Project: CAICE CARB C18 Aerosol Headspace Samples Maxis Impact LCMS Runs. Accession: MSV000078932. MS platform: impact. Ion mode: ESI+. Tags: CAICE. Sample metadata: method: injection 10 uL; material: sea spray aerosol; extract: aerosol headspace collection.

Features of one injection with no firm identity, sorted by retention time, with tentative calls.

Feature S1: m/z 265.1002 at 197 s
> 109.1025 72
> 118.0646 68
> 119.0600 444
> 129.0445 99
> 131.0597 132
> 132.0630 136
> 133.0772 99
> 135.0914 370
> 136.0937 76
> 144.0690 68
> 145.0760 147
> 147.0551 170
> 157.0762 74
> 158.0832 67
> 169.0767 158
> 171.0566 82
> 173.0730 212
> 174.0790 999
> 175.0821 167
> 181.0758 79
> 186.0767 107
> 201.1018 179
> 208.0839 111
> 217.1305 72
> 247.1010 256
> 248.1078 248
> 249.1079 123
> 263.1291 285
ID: By mass alone: 109.1025 C8H13+. Candidate ion formulas, none certain: C13H17N2O2S+ (score 0.16, explains 70%).

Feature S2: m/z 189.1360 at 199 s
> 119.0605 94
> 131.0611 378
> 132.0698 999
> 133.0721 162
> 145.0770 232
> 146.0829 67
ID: Candidate ion formulas, none certain: C12H17N2+ (score 0.64, explains 84%). Top candidate: [M+H]+ of C12H16N2.

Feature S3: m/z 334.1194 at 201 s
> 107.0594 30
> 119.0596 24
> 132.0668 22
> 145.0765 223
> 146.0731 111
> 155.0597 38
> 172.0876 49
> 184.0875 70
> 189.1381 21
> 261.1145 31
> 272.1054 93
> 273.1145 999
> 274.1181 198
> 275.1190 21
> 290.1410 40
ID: Tentative composition C16H20N3O3S+.

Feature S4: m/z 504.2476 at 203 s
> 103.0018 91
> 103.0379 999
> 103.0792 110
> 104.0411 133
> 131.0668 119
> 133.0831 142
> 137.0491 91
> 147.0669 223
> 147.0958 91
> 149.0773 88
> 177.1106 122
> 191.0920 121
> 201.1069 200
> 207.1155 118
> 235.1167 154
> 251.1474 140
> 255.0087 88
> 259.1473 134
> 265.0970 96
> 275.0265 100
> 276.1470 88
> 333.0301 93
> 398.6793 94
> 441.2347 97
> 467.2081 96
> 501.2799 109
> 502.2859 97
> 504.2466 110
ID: By mass alone: 103.0379 C4H7O3+, 103.0018 C3H3O4+.

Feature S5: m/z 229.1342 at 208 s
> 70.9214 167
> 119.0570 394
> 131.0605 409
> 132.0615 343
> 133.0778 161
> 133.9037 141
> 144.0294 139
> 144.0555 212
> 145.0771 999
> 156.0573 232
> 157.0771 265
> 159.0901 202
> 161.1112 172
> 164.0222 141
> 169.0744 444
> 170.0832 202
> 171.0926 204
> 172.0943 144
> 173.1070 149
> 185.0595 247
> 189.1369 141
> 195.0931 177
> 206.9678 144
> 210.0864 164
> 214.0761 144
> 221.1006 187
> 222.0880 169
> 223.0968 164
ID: Candidate ion formulas, none certain: C14H17N2O+ (score 0.38, explains 59%).

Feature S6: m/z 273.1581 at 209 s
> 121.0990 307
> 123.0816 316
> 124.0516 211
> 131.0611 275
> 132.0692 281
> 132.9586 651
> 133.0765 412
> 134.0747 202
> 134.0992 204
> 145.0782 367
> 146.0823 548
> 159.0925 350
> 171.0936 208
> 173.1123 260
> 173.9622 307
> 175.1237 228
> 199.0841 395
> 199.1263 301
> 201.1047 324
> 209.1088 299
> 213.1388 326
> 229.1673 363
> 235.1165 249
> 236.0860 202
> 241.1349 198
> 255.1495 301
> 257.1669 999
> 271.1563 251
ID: Losses from the precursor: H2O to 255.1495, CH4O to 241.1349, CO2 to 229.1673, C2H4O2 to 213.1388.

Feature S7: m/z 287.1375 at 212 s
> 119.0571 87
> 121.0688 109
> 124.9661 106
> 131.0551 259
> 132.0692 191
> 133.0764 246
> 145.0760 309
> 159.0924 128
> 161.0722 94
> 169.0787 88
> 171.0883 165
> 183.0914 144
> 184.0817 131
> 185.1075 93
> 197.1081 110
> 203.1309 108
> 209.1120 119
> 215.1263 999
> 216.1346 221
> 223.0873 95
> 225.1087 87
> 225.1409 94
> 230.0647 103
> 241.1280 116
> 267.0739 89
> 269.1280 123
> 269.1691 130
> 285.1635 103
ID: Tentative composition C16H19N2O3+.

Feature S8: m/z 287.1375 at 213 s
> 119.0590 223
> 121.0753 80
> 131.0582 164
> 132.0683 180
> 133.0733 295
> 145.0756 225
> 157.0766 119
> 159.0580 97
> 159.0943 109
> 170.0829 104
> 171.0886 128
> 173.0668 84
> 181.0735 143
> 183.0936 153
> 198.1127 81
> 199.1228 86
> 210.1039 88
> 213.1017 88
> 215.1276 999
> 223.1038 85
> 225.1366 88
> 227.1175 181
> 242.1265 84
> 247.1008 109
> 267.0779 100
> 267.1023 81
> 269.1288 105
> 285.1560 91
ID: Tentative composition C16H19N2O3+.
Annotated peaks: m/z 269.1288 C16H17N2O2+ loss of H2O | m/z 227.1175 C14H15N2O+ loss of C2H4O2 | m/z 213.1017 C13H13N2O+ loss of C3H6O2 | m/z 199.1228 C13H15N2+ loss of C3H4O3 | m/z 198.1127 C10H16NO3+ loss of C6H3N | m/z 183.0936 C12H11N2+ loss of C4H8O3 | m/z 170.0829 C8H12NO3+ loss of C8H7N | m/z 157.0766 C10H9N2+ loss of C6H10O3 | m/z 121.0753 C7H9N2+ loss of C9H10O3 | m/z 119.0590 C7H7N2+ loss of C9H12O3

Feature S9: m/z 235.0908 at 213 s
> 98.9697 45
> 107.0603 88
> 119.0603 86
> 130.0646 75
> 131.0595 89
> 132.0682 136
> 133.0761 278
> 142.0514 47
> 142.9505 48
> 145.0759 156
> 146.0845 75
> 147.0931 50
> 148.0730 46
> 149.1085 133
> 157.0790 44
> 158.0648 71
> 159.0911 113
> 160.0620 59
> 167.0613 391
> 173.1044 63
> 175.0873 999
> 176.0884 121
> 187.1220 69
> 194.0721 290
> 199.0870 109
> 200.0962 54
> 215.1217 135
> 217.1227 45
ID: Candidate ion formulas, none certain: C12H15N2OS+ (score 0.17, explains 80%).

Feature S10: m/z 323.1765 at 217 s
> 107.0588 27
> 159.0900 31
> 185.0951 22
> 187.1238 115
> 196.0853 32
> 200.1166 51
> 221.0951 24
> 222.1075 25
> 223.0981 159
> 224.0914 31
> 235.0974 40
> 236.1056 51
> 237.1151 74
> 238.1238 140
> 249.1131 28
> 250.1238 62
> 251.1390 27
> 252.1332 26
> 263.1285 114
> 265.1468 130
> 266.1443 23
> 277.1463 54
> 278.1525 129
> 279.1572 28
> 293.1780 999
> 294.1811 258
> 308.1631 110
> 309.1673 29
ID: Candidate ion formulas, none certain: C20H23N2O2+ (score 0.13, explains 80%).

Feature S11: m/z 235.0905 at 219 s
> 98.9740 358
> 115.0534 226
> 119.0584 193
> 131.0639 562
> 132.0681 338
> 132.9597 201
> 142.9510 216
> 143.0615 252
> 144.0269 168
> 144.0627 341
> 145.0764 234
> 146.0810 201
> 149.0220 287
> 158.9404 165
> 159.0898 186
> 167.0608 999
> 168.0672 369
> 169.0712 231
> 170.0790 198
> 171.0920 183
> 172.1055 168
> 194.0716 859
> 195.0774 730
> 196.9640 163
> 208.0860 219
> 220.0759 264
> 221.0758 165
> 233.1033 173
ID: Losses from the precursor: C3H9NO2 to 144.0269. By mass alone: 146.0810 C6H12NO3+.

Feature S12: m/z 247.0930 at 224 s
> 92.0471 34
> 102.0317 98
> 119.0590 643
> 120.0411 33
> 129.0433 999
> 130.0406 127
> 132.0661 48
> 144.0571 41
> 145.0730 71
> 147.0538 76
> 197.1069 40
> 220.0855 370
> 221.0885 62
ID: Unassigned.

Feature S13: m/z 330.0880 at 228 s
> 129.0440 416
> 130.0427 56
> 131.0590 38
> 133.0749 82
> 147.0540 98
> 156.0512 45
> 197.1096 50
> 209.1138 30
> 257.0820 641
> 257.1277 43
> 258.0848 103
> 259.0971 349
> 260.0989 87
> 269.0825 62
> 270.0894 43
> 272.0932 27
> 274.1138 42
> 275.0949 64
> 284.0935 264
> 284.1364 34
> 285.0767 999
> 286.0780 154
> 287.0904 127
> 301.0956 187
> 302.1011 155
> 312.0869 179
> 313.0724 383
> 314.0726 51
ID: Likely metal adduct ion.

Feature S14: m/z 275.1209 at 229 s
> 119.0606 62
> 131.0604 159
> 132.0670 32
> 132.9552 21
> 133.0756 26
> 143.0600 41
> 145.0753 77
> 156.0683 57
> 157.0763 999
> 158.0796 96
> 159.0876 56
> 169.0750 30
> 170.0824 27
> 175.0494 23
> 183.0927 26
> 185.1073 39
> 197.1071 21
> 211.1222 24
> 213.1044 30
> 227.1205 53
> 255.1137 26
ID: Probably not a sample metabolite as such: calcium adduct ion, CaC11H25NO2S+.

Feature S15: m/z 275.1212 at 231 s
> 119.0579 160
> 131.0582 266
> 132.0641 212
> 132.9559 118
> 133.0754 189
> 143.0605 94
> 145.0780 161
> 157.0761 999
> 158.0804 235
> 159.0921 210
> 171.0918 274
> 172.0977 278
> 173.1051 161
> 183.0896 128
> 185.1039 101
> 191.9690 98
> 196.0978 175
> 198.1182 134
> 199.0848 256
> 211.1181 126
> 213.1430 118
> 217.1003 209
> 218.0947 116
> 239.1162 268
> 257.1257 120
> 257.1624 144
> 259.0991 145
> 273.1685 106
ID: Unassigned.

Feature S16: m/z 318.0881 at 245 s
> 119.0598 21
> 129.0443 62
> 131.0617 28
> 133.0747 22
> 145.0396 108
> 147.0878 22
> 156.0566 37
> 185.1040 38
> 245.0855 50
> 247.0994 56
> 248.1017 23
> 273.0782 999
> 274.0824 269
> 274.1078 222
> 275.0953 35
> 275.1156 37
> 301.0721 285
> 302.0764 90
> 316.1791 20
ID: Likely metal adduct ion.

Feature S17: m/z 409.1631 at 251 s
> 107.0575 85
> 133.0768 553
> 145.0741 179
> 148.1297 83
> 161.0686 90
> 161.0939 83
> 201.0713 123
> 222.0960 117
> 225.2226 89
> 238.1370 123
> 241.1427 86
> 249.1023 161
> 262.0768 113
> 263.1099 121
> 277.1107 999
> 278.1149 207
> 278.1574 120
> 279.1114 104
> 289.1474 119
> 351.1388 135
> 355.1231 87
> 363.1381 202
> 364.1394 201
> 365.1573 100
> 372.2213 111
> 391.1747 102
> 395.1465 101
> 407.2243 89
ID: Losses from the precursor: C6H10O4 to 263.1099.

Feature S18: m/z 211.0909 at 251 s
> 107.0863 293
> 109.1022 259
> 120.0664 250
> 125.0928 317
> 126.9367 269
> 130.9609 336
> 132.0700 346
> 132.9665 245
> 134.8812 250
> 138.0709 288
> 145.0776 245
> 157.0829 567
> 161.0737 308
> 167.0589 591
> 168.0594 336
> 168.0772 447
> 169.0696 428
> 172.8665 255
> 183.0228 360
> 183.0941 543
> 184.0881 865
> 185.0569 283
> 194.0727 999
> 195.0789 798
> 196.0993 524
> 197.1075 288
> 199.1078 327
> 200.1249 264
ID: Losses from the precursor: C3H2O3 to 125.0928. By mass alone: 109.1022 C8H13+, 107.0863 C8H11+.

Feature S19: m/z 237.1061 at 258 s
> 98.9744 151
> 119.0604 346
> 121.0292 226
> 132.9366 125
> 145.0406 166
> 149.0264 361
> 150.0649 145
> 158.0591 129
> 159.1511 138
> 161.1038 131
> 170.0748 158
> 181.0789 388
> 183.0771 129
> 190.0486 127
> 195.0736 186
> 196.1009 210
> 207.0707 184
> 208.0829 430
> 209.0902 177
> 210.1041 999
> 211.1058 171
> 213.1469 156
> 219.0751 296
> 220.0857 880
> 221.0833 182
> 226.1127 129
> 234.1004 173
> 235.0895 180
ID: Losses from the precursor: 3 H2O to 183.0771.
